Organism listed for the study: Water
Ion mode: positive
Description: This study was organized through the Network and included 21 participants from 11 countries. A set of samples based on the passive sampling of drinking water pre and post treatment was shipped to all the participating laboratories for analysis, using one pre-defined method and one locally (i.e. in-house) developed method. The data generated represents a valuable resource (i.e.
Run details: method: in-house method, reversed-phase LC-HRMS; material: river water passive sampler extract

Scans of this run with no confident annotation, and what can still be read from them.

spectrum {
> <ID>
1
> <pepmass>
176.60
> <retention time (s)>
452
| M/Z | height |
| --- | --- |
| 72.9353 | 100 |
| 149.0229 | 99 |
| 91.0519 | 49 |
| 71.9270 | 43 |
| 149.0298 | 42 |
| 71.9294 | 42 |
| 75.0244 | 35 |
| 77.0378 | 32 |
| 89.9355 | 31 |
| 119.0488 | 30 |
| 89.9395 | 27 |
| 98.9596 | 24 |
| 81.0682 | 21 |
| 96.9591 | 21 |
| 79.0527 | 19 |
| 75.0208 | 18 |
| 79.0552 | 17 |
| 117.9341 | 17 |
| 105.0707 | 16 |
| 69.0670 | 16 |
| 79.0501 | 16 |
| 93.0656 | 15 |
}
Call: Likely inorganic or metal-containing ion. This scan alone may not settle the call.

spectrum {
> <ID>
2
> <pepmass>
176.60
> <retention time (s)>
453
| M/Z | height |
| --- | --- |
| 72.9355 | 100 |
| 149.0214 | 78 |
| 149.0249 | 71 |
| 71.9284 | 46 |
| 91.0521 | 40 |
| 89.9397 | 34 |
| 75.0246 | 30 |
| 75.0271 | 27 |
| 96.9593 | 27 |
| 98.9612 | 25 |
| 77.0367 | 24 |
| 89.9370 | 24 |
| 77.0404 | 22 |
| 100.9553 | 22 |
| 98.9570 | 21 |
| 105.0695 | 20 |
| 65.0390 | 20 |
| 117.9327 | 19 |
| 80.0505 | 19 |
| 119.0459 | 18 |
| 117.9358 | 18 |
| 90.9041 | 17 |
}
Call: Likely inorganic or metal-containing ion. This scan alone may not settle the call.

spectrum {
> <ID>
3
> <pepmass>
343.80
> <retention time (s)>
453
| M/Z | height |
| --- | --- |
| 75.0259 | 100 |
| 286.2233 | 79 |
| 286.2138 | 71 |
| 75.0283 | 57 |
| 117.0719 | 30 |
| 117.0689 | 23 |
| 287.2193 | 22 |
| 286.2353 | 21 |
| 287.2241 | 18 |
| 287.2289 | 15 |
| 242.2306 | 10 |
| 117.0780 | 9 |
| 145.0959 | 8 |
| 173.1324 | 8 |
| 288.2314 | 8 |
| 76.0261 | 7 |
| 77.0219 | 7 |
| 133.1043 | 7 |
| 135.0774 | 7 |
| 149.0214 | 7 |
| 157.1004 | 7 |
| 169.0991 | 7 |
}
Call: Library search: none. No confident formula.

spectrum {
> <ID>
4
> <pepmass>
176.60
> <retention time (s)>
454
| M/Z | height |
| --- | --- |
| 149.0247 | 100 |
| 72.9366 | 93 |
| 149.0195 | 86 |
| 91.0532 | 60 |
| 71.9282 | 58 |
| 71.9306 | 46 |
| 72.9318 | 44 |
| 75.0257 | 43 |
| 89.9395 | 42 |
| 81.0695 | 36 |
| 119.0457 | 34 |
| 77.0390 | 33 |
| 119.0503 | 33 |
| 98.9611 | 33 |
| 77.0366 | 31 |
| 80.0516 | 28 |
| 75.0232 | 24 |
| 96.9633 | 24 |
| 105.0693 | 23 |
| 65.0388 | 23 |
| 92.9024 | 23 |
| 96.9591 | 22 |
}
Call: Likely inorganic or metal-containing ion. This scan alone may not settle the call.

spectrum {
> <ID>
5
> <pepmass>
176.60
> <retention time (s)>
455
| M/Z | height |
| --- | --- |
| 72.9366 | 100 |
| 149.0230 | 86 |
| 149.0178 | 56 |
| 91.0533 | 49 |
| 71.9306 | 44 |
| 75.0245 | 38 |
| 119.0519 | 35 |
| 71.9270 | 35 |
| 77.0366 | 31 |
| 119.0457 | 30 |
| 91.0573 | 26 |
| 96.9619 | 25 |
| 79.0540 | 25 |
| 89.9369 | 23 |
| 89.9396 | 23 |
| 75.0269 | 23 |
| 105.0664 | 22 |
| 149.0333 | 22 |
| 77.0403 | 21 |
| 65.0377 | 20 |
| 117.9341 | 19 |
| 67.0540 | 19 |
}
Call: Likely inorganic or metal-containing ion. This scan alone may not settle the call.

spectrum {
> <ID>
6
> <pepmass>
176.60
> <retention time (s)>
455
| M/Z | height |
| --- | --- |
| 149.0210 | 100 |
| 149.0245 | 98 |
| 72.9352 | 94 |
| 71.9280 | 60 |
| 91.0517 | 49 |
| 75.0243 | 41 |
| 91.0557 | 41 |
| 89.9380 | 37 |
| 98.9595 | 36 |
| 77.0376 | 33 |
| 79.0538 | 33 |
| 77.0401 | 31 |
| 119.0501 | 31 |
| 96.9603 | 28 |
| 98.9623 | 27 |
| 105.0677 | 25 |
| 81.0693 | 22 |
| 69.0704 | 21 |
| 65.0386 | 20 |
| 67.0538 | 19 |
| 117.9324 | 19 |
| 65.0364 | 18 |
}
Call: Likely inorganic or metal-containing ion. This scan alone may not settle the call.

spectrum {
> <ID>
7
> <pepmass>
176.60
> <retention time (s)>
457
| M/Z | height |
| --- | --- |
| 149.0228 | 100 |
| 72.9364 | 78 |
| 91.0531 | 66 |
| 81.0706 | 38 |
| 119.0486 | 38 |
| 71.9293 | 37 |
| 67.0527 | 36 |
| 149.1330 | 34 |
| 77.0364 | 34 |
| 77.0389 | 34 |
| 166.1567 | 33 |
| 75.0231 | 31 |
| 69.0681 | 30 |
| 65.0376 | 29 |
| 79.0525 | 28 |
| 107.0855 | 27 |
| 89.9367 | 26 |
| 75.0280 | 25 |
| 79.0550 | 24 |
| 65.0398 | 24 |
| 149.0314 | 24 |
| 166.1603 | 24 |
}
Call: Likely inorganic or metal-containing ion. This scan alone may not settle the call.

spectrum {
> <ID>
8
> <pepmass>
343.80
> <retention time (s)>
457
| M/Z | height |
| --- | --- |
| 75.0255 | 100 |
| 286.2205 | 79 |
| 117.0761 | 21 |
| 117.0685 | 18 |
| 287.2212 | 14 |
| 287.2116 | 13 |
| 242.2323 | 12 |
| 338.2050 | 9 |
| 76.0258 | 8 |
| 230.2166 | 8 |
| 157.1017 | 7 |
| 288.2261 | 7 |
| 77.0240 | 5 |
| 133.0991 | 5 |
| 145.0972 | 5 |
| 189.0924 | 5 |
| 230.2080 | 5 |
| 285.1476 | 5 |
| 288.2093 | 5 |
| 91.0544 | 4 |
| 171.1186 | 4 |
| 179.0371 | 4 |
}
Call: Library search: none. No confident formula.

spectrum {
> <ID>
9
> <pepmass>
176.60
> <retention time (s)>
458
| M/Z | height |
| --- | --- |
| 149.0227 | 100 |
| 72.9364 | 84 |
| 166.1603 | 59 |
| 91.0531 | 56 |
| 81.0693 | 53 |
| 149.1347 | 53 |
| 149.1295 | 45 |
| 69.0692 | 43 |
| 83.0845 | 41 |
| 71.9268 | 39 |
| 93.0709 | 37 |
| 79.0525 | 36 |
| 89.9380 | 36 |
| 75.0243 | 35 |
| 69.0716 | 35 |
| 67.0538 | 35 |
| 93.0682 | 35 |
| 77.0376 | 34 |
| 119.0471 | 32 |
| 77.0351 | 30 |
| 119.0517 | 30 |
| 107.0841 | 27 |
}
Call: Likely inorganic or metal-containing ion. This scan alone may not settle the call.

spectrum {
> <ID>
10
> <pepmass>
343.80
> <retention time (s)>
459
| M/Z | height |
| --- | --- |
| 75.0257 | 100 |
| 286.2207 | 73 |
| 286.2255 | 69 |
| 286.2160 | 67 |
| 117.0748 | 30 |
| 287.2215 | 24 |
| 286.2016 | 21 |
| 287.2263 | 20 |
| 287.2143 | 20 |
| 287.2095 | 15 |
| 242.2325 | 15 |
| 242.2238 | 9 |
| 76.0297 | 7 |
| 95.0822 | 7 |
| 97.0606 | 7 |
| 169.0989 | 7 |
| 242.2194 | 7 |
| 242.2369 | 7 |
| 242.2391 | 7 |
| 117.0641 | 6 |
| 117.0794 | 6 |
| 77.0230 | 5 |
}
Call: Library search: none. No confident formula. Fragments with one fitting formula: 77.0230 C2H5O3+.

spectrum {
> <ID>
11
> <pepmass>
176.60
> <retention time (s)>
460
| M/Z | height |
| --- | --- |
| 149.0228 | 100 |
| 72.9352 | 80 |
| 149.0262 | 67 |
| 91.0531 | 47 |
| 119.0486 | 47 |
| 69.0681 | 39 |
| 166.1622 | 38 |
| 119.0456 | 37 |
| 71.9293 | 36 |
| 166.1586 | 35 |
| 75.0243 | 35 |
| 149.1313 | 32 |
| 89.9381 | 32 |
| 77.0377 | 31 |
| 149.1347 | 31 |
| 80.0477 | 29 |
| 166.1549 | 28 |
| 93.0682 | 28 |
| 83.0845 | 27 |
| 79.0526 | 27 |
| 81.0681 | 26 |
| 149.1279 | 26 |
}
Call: Likely inorganic or metal-containing ion. This scan alone may not settle the call.

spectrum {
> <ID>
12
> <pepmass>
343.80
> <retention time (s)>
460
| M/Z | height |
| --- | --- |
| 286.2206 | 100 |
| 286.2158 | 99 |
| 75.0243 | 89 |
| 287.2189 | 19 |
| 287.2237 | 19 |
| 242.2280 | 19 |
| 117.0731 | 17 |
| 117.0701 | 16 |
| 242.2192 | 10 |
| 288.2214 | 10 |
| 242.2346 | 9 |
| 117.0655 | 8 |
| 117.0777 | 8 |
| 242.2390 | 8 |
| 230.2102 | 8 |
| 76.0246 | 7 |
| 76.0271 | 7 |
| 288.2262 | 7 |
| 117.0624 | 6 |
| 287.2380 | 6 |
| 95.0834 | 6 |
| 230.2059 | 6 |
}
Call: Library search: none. No confident formula. Fragments with one fitting formula: 117.0701 C9H9+, 117.0655 C4H9N2O2+.

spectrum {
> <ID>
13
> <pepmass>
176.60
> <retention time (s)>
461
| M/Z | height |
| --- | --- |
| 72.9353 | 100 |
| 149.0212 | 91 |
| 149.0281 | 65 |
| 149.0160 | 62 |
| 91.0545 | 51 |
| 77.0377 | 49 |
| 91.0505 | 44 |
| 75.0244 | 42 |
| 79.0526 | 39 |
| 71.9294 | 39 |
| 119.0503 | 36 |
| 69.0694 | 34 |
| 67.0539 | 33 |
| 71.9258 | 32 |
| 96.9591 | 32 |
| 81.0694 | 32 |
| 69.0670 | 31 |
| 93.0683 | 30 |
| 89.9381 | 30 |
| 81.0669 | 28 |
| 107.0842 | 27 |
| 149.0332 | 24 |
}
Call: Likely inorganic or metal-containing ion. This scan alone may not settle the call.

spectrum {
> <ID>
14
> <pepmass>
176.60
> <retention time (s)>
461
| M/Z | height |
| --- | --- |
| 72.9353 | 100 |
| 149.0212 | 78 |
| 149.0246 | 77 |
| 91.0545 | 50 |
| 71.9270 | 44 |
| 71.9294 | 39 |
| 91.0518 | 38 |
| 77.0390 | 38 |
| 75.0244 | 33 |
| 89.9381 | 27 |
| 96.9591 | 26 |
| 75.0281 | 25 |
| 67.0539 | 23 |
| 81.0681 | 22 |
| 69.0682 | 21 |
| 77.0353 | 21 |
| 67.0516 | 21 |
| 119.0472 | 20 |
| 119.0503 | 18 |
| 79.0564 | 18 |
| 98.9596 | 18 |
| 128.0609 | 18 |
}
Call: Likely inorganic or metal-containing ion. This scan alone may not settle the call.

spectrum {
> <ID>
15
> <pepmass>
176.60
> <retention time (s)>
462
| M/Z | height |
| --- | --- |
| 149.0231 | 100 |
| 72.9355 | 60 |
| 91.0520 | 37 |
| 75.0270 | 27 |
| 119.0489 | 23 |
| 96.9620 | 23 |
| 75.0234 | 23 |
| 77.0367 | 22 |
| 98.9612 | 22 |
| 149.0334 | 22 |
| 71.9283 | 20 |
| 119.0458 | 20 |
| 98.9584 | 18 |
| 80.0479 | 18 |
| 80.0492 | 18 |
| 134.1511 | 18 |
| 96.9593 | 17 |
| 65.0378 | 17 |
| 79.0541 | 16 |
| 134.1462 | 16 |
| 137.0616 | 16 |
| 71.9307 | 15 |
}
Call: Likely inorganic or metal-containing ion. This scan alone may not settle the call.

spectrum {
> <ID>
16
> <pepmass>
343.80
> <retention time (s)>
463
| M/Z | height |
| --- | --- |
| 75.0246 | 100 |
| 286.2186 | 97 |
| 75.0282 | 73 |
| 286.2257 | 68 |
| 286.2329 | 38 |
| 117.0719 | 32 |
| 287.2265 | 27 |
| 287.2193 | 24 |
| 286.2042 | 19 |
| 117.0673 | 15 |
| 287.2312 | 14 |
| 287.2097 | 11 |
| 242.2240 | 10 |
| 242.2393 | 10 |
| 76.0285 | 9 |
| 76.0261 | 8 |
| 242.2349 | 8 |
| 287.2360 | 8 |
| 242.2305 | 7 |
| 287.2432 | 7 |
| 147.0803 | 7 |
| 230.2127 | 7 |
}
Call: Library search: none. No confident formula.

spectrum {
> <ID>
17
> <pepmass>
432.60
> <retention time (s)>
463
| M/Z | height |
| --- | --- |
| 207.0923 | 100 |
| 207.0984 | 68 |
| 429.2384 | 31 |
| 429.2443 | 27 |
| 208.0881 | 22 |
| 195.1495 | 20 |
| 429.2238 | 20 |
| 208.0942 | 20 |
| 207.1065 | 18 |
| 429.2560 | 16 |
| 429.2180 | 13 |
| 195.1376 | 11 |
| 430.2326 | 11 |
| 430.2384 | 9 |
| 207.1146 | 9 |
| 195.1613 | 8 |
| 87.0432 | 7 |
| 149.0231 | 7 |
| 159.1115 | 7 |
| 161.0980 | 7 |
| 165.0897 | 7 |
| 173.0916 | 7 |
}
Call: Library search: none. No confident formula.

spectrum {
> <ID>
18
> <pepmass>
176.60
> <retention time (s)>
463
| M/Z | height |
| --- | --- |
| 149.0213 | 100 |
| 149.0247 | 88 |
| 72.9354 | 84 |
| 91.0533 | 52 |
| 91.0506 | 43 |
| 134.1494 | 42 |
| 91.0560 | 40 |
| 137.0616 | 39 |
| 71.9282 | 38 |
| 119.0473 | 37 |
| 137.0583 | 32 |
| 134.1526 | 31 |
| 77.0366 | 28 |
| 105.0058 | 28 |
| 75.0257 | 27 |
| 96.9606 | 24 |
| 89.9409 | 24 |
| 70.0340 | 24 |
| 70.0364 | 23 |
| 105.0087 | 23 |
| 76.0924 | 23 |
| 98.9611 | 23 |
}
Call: Likely inorganic or metal-containing ion. This scan alone may not settle the call.

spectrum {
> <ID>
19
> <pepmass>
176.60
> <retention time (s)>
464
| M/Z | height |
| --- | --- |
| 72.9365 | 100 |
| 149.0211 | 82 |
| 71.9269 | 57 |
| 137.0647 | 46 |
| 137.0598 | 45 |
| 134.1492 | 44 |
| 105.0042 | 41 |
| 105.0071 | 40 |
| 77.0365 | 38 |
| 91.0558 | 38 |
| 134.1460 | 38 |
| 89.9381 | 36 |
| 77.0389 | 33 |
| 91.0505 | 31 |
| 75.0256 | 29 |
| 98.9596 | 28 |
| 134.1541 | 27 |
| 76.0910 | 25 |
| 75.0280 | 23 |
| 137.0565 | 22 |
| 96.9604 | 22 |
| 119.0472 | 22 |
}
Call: Likely inorganic or metal-containing ion. This scan alone may not settle the call.

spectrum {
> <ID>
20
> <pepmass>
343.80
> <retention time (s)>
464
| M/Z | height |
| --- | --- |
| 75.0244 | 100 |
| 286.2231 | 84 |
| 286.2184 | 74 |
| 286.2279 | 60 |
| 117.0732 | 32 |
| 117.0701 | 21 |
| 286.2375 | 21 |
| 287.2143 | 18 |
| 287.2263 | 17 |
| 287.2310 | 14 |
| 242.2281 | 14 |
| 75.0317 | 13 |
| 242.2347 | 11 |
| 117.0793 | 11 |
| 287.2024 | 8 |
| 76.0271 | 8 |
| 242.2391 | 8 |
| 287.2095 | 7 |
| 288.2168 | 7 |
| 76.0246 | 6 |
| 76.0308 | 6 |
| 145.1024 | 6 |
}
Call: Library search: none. No confident formula. Fragments with one fitting formula: 117.0701 C9H9+.

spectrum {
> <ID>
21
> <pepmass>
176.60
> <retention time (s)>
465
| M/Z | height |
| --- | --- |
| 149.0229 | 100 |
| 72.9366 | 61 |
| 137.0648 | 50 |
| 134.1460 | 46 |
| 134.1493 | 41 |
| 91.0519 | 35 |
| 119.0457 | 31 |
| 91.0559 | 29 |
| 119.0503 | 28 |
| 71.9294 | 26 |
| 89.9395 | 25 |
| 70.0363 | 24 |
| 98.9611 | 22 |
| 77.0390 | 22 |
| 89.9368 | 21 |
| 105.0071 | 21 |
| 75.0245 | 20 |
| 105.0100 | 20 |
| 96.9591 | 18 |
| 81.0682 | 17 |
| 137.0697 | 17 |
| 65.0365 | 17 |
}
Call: Likely inorganic or metal-containing ion. This scan alone may not settle the call.

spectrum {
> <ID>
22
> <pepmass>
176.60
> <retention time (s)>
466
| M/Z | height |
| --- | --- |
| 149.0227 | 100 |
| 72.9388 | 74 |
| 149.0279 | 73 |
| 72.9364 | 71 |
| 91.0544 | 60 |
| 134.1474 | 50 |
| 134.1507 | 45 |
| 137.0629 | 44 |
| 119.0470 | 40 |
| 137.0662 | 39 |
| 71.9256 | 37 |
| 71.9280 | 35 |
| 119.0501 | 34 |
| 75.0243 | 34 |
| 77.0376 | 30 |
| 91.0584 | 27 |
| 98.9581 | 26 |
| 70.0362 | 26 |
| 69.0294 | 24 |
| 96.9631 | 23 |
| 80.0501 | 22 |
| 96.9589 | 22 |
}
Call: Likely inorganic or metal-containing ion. This scan alone may not settle the call.
